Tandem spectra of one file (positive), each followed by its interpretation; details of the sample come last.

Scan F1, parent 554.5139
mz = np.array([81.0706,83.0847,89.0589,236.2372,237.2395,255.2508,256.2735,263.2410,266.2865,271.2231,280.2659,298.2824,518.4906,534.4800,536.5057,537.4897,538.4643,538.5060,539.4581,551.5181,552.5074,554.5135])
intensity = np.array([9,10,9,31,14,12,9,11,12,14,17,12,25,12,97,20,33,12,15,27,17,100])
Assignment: Ion formula probably C34H68NO4+. Observed at 519 s.

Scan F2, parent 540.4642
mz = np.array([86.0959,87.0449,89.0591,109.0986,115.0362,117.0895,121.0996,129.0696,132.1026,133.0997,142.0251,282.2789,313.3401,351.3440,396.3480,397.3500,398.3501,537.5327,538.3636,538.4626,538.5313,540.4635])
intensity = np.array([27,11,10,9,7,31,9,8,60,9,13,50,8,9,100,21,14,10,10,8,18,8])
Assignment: Small ions: 129.0696 C10H9+, 89.0591 C4H9O2+, 86.0959 C5H12N+. Commonly read as 86.0959 (leucine or isoleucine immonium), though other structures fit. No formula scored well. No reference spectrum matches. Observed at 519 s.

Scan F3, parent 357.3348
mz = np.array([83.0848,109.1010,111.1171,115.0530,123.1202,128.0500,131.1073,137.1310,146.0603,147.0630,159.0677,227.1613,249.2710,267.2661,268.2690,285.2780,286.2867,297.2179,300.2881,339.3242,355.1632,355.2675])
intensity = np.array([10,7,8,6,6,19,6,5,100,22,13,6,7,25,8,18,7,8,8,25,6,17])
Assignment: Mass differences fit H2O to 339.3242. Small ions: 109.1010 C8H13+. No formula scored well. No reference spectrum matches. Observed at 521 s.

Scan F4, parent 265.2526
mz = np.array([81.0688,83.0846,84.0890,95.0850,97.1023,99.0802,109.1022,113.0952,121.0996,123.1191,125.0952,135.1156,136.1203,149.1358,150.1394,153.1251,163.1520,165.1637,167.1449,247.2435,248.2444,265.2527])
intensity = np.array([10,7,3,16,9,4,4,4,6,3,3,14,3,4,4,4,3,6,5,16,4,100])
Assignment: Likely formula C18H34O2 ([M+H-H2O]+, ion C18H33O+). A better scan would help confirm this. Observed at 524 s.
Fragment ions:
- 81.0688 = C6H9+
- 83.0846 = C6H11+
- 95.0850 = C7H11+
- 99.0802 = C6H11O+
- 113.0952 = C7H13O+
- 125.0952 = C8H13O+
- 135.1156 = C10H15+
- 165.1637 = C12H21+
- 265.2527 = C18H33O+ precursor

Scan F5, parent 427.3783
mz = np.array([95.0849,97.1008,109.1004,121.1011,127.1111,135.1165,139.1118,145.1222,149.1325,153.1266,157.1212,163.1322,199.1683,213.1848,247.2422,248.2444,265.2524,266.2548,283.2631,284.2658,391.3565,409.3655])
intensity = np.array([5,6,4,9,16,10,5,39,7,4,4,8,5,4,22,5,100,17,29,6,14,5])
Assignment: Likely formula C26H50O4 ([M+H]+, ion C26H51O4+). Class: Fatty Acyls. Observed at 525 s.
Structure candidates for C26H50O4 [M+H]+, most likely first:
- 19% FAHFA 26:0, CCCCCCCCCC(CCCCCCCC(=O)O)OC(=O)CCCCCCC
- 16% 12-octanoyloxyoctadecanoic acid, CCCCCCCC(=O)OC(CCCCCC)CCCCCCCCCCC(=O)O
- 65% other
Fragment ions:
- 95.0849 = C7H11+
- 97.1008 = C7H13+
- 109.1004 = C8H13+
- 121.1011 = C9H13+
- 127.1111 = C8H15O+
- 135.1165 = C10H15+
- 139.1118 = C9H15O+
- 145.1222 = C8H17O2+
- 149.1325 = C11H17+
- 153.1266 = C10H17O+
- 157.1212 = C9H17O2+
- 163.1322 = C8H19O3+
- 199.1683 = C12H23O2+
- 213.1848 = C13H25O2+
- 265.2524 = C18H33O+
- 283.2631 = C18H35O2+
- 391.3565 = C26H47O2+
- 409.3655 = C26H49O3+

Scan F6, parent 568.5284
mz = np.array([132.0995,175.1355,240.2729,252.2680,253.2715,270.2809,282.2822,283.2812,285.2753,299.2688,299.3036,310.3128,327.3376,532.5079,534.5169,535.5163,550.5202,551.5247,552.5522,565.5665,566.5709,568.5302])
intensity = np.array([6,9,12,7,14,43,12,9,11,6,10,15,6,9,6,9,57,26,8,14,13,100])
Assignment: Ion formula probably C35H70NO4+. A better scan would help confirm this. Observed at 528 s.

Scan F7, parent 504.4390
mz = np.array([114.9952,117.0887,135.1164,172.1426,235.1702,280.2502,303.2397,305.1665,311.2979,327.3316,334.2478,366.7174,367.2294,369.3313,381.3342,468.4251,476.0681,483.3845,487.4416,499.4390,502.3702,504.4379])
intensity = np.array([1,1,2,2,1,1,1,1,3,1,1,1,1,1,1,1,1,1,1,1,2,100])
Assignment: Composition C30H59NNaO3+; not identified further. Another ion of the same compound would help confirm this. Observed at 531 s.

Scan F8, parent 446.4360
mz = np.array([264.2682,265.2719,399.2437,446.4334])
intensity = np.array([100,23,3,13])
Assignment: Ion formula probably C30H56NO+. Observed at 531 s.
Fragment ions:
- 264.2682 = C18H34N+
- 446.4334 = C30H56NO+ precursor

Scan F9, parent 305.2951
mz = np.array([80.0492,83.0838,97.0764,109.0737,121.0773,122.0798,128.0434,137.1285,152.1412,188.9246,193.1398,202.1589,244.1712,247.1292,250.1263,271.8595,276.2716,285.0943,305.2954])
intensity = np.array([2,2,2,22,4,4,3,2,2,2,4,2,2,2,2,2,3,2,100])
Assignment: Ion formula probably C20H37N2+. A better scan would help confirm this. Observed at 533 s.

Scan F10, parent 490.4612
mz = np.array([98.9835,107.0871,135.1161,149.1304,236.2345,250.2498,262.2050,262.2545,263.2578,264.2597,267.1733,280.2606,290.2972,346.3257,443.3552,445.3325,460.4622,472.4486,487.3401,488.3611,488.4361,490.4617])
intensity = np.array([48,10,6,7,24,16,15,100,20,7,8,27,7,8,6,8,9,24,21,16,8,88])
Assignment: Ion formula probably C32H60NO2+. Observed at 535 s.

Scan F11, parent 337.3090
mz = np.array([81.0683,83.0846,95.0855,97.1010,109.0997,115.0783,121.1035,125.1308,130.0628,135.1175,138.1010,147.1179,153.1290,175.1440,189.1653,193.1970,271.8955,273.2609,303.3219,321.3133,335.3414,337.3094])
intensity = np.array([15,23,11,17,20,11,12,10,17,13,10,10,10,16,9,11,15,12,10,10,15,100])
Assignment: Small ions: 97.1010 C7H13+, 95.0855 C7H11+. No formula scored well. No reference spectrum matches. Observed at 537 s.

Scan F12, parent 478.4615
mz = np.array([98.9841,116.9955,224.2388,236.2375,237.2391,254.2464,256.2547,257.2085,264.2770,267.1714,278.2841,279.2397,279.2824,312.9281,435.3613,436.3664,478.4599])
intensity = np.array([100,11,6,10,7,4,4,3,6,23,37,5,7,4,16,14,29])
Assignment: Ion formula probably C31H60NO2+. Another ion of the same compound would help confirm this. Much of the strong signal is not assigned to this ion. Observed at 541 s.

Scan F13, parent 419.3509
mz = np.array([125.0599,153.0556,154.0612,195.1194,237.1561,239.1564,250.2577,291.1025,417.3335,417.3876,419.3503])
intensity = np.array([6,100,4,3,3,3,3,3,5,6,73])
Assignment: Ion formula probably C27H47O3+. A better scan would help confirm this. Observed at 544 s.

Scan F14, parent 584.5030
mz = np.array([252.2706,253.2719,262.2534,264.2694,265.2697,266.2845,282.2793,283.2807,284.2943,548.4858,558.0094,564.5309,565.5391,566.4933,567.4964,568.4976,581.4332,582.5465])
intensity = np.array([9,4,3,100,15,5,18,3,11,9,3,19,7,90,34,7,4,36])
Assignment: Ion formula probably C38H66NO3+. A better scan would help confirm this. Observed at 546 s.

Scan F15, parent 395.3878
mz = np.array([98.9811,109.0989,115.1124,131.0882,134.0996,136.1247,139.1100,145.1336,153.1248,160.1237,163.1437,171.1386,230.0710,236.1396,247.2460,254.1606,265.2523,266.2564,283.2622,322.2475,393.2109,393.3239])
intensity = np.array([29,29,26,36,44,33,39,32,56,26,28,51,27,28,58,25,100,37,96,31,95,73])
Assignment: Ion formula probably C26H51O2+. Observed at 546 s.

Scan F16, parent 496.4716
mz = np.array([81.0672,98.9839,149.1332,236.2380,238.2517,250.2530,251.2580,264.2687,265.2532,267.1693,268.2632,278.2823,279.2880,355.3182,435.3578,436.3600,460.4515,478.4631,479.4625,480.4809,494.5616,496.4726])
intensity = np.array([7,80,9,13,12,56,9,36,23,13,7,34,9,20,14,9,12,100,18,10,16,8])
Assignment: Composition C31H62NO3+; not identified further. Observed at 548 s.

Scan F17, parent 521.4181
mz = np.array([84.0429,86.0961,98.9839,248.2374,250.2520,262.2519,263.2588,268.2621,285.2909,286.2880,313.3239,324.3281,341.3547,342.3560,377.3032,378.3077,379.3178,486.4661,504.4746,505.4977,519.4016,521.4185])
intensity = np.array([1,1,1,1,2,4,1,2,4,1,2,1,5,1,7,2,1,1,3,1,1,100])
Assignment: Mass differences fit C6H12O6 to 341.3547. Small ions: 86.0961 C5H12N+. No formula scored well. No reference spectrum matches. Observed at 550 s.

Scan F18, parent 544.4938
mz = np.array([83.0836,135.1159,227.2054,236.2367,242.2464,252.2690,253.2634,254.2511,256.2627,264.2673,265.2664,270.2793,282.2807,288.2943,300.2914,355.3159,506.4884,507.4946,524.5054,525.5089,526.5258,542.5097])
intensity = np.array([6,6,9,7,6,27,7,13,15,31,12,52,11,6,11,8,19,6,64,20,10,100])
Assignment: Ion formula probably C32H66NO5+. Observed at 550 s.

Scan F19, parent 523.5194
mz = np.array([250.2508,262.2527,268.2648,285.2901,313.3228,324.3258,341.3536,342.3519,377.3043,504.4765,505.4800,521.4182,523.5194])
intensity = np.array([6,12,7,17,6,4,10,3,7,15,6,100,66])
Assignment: Ion formula probably C33H67N2O2+. A better scan would help confirm this. Observed at 551 s.

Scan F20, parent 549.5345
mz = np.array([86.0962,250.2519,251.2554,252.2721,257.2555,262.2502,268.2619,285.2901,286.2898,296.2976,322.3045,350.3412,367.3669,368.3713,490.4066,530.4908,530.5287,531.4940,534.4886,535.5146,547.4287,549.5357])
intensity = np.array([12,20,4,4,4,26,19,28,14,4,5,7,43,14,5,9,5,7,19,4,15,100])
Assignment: Ion formula probably C35H69N2O2+. A better scan would help confirm this. Observed at 555 s.
Fragment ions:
- 86.0962 = C5H12N+
- 250.2519 = C17H32N+
- 268.2619 = C17H34NO+
- 285.2901 = C17H37N2O+
- 350.3412 = C23H44NO+
- 367.3669 = C23H47N2O+
- 549.5357 = C35H69N2O2+ precursor

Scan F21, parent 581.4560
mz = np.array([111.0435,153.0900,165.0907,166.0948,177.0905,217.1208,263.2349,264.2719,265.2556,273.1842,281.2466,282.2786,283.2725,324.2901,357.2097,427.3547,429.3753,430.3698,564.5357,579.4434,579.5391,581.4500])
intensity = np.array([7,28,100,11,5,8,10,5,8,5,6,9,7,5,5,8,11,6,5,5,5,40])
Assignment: Ion formula probably C38H61O4+. Observed at 556 s.
Fragment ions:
- 111.0435 = C6H7O2+
- 153.0900 = C9H13O2+
- 165.0907 = C10H13O2+
- 177.0905 = C11H13O2+
- 217.1208 = C14H17O2+
- 273.1842 = C18H25O2+
- 281.2466 = C18H33O2+
- 427.3547 = C29H47O2+
- 581.4500 = C38H61O4+ precursor

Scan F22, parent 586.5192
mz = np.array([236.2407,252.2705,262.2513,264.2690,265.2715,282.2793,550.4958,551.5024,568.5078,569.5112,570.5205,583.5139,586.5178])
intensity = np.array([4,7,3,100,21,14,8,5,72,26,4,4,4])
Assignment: Composition C38H68NO3+; not identified further. Observed at 558 s.

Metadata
Species: Homo sapiens
Mass spectrometer: maXis
Preparation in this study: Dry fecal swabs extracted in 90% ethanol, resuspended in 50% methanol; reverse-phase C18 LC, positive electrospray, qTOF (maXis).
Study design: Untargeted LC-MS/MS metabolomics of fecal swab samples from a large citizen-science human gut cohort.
Clinical group: unhealthy (not otherwise specified)
Extract: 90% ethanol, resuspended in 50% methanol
Material: feces
Study: AmericanGut3K dataset
